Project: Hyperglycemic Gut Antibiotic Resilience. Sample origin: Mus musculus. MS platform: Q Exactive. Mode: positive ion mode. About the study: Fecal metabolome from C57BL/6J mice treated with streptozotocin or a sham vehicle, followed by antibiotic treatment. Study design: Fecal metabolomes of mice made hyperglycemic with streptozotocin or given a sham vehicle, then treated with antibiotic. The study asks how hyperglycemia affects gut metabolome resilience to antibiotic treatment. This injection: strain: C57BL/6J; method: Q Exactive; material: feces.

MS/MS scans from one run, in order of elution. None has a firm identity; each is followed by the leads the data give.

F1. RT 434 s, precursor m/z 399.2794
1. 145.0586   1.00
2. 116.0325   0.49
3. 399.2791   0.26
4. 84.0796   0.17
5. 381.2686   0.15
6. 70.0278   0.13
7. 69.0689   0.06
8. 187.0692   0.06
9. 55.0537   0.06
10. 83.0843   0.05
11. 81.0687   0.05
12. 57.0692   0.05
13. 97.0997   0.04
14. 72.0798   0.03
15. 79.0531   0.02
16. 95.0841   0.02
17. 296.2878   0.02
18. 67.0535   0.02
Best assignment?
Precursor loses H2O to 381.2686. Fragments with one fitting formula: 55.0537 C4H7+.

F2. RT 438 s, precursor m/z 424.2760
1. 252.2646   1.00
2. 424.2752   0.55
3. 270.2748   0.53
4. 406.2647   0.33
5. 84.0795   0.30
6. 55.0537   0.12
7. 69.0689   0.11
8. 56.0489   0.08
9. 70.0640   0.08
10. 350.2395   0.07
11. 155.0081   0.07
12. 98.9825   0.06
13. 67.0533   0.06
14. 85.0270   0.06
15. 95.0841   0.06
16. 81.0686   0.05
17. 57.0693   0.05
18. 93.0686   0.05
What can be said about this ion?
Precursor loses H2O to 406.2647. Fragments with one fitting formula: 57.0693 C4H9+, 56.0489 C3H6N+, 55.0537 C4H7+.

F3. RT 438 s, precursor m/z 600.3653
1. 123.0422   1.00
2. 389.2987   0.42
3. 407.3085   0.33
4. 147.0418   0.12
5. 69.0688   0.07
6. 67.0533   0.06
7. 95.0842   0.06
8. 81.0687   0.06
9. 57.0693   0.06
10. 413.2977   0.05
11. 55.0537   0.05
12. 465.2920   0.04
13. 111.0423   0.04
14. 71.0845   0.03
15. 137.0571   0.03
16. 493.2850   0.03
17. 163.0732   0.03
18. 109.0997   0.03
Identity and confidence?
Fragments with one fitting formula: 67.0533 C5H7+, 57.0693 C4H9+.

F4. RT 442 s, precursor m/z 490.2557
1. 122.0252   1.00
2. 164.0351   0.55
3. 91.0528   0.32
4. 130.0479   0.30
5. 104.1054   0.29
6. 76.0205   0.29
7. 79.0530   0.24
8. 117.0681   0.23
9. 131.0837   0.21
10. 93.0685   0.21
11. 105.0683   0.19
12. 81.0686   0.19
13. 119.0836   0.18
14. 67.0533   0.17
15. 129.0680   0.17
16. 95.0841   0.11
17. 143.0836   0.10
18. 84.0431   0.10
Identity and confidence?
Fragments with one fitting formula: 67.0533 C5H7+.

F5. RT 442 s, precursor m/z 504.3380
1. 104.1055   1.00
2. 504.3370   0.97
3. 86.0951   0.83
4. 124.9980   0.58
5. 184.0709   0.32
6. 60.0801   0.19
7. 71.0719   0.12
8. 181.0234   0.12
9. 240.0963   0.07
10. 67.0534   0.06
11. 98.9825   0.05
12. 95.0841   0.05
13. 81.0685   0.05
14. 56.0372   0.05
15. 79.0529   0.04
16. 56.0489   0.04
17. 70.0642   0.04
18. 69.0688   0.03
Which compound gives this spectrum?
Fragments with one fitting formula: 67.0534 C5H7+, 60.0801 C3H10N+.

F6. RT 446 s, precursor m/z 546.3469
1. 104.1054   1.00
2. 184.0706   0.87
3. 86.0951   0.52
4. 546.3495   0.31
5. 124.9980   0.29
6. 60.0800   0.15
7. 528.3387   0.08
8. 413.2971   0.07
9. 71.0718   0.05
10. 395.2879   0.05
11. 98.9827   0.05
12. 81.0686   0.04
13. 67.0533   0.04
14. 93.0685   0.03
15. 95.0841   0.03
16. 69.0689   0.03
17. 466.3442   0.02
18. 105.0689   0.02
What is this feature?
Tentative composition C28H51NO7P+. What was isolated is the M+2 isotope of that ion.

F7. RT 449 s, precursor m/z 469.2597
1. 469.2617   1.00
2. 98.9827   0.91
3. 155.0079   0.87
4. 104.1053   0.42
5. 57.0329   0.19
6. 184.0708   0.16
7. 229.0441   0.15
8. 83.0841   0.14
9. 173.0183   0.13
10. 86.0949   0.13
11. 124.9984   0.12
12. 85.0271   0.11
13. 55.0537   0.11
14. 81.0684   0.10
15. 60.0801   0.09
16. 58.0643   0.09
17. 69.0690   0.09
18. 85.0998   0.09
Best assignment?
Fragments with one fitting formula: 69.0690 C5H9+, 60.0801 C3H10N+, 58.0643 C3H8N+, 57.0329 C3H5O+, 55.0537 C4H7+.

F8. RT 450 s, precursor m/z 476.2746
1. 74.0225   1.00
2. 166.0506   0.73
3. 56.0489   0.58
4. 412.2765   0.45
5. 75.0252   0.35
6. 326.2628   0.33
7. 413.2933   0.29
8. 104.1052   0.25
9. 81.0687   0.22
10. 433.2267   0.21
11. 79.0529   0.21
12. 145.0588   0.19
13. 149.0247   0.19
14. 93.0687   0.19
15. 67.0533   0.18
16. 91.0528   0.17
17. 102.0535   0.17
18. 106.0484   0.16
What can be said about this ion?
Composition C21H44NNaO7P+; not identified further. This ion alone may not settle the call.

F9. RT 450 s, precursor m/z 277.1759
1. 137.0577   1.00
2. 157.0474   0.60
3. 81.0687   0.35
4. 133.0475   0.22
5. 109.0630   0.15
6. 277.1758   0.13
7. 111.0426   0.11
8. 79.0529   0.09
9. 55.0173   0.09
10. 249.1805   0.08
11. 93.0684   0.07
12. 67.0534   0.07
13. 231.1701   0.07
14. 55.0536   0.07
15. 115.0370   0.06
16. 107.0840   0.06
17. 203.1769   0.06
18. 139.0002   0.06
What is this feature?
Fragments with one fitting formula: 67.0534 C5H7+, 55.0536 C4H7+, 55.0173 C3H3O+.

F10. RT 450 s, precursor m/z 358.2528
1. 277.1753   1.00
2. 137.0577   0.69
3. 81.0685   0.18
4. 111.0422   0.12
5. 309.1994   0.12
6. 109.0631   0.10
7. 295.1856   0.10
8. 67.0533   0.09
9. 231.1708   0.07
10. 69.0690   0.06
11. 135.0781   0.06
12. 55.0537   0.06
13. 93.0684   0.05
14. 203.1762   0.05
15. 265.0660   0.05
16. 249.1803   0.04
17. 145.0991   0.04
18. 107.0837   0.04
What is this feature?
Fragments with one fitting formula: 69.0690 C5H9+, 67.0533 C5H7+, 55.0537 C4H7+.

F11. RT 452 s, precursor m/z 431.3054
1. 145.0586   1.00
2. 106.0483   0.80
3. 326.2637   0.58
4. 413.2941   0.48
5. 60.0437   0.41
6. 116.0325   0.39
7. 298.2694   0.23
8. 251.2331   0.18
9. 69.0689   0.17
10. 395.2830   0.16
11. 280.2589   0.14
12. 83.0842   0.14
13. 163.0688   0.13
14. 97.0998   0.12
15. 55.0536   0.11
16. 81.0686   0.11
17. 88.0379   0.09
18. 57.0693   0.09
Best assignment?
Precursor loses H2O to 413.2941, 2 H2O to 395.2830. Fragments with one fitting formula: 60.0437 C2H6NO+, 57.0693 C4H9+, 55.0536 C4H7+.

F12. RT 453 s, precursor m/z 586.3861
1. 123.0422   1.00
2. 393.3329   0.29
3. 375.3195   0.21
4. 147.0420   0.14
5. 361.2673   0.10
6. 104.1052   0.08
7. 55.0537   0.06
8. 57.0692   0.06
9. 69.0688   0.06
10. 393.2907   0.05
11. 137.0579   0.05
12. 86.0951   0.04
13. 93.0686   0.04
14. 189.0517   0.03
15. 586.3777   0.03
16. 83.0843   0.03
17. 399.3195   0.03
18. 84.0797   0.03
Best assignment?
Fragments with one fitting formula: 57.0692 C4H9+, 55.0537 C4H7+.

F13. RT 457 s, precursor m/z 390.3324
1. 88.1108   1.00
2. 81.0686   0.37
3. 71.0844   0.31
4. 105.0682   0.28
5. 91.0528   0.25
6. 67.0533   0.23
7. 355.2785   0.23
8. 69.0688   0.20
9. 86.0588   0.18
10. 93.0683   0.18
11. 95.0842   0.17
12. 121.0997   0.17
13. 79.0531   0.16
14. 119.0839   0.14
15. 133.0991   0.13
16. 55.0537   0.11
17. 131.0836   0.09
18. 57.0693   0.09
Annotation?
Fragments with one fitting formula: 57.0693 C4H9+, 55.0537 C4H7+.

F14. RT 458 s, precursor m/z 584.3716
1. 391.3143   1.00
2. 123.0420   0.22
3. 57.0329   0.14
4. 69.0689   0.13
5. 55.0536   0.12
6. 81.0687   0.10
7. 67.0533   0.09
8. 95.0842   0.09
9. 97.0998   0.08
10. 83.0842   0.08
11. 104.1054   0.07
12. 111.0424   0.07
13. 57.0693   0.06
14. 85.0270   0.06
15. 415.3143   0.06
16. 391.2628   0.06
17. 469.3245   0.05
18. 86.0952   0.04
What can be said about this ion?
Fragments with one fitting formula: 67.0533 C5H7+, 57.0693 C4H9+, 57.0329 C3H5O+, 55.0536 C4H7+.

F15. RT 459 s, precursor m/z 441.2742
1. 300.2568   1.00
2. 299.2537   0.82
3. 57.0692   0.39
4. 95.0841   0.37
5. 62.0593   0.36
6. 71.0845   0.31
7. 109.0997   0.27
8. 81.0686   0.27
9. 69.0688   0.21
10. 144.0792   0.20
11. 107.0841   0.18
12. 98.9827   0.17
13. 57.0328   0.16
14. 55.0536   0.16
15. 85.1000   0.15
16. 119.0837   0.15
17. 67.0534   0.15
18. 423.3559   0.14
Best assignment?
Fragments with one fitting formula: 67.0534 C5H7+, 62.0593 C2H8NO+, 57.0692 C4H9+, 57.0328 C3H5O+, 55.0536 C4H7+.

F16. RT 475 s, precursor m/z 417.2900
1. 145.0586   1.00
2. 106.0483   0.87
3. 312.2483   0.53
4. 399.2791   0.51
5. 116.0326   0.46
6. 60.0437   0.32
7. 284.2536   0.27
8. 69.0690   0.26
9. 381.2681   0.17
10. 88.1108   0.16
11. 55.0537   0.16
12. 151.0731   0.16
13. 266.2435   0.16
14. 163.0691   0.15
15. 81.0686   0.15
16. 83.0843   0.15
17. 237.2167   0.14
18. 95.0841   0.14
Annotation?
Precursor loses H2O to 399.2791, 2 H2O to 381.2681. Fragments with one fitting formula: 69.0690 C5H9+, 60.0437 C2H6NO+, 55.0537 C4H7+.

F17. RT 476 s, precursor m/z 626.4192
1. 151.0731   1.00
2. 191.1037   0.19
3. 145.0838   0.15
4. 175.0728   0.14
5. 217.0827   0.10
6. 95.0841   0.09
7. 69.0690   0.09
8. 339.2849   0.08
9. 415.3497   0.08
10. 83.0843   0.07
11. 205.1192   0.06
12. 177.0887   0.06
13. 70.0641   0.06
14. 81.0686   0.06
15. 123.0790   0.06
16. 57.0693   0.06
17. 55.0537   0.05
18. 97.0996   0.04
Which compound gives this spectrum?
Fragments with one fitting formula: 69.0690 C5H9+, 57.0693 C4H9+, 55.0537 C4H7+.

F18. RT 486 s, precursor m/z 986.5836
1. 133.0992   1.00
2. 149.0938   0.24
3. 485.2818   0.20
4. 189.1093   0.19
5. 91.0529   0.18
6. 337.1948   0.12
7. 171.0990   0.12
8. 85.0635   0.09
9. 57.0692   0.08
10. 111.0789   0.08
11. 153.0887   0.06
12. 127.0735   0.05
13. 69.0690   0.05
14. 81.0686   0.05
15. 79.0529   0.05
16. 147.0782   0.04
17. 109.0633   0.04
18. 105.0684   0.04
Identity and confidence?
Fragments with one fitting formula: 69.0690 C5H9+, 57.0692 C4H9+.

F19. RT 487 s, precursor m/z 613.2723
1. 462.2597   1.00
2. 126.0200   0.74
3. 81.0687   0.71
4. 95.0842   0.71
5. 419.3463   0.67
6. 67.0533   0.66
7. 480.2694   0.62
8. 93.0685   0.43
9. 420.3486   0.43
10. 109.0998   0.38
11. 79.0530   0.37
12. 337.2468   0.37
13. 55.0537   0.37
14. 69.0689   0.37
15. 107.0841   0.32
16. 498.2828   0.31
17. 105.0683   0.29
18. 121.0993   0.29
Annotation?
Fragments with one fitting formula: 67.0533 C5H7+, 55.0537 C4H7+.

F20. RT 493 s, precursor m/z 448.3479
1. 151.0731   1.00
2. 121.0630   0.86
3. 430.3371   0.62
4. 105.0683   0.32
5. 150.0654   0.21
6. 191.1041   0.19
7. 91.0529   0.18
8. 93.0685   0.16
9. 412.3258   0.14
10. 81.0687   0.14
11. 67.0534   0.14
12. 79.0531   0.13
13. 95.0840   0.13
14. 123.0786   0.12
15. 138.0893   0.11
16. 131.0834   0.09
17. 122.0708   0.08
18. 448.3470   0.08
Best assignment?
Precursor loses H2O to 430.3371, 2 H2O to 412.3258. Fragments with one fitting formula: 122.0708 C6H8N3+, 67.0534 C5H7+.

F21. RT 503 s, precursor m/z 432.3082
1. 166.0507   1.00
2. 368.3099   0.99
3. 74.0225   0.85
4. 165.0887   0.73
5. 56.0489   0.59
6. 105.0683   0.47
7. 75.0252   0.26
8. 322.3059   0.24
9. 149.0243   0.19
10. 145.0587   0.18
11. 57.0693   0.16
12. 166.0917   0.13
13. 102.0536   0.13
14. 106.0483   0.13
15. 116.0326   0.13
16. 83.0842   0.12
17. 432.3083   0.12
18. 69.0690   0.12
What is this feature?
Fragments with one fitting formula: 69.0690 C5H9+, 57.0693 C4H9+, 56.0489 C3H6N+.

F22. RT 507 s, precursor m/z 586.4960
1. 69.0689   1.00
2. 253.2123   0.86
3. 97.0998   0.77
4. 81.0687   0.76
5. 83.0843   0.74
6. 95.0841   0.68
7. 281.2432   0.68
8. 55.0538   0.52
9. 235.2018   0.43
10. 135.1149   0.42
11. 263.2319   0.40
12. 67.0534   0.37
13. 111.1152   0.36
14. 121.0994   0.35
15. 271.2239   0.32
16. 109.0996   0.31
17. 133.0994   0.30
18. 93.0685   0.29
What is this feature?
Fragments with one fitting formula: 67.0534 C5H7+, 55.0538 C4H7+.

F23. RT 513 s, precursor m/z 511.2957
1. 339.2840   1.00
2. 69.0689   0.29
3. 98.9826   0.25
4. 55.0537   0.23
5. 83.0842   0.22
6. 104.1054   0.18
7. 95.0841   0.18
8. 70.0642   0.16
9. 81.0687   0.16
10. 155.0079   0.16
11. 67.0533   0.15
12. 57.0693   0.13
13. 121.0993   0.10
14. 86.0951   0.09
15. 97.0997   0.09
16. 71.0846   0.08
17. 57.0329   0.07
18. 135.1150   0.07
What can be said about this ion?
Fragments with one fitting formula: 67.0533 C5H7+, 57.0693 C4H9+, 57.0329 C3H5O+, 55.0537 C4H7+.

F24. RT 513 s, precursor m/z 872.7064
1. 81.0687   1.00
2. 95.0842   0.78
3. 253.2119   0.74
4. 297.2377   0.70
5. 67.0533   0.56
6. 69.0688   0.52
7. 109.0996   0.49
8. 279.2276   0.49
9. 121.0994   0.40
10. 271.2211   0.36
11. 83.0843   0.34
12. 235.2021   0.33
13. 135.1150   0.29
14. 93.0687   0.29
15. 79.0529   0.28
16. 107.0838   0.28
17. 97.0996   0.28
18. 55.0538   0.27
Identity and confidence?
Fragments with one fitting formula: 67.0533 C5H7+, 55.0538 C4H7+.

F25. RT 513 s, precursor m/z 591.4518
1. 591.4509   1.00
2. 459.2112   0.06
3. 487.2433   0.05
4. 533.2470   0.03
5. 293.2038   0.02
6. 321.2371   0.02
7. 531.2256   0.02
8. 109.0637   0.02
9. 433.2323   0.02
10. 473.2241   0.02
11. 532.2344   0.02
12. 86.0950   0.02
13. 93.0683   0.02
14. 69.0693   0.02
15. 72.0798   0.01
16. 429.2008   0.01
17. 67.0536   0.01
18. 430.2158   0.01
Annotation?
Fragments with one fitting formula: 69.0693 C5H9+, 67.0536 C5H7+.
